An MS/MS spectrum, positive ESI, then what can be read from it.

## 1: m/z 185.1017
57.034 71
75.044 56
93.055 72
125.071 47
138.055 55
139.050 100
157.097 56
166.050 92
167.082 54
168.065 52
The ion at 93.055 would be the monomer if this is a proton-bound dimer. Small ions: 157.097 C7H13N2O2+, 139.050 C6H7N2O2+, 138.055 C7H8NO2+, 125.071 C6H9N2O+, 93.055 C3H9O3+, 57.034 C3H5O+. No formula scored well. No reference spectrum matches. tR 0.7 min.

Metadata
Organism: Ceratotherium simum
Mass spectrometer: Q Exactive
Extract: 50% methanol
Material: feces
Method: LC-MS/MS, Q Exactive, DDA
Study: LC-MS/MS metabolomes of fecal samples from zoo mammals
Keywords: Feces
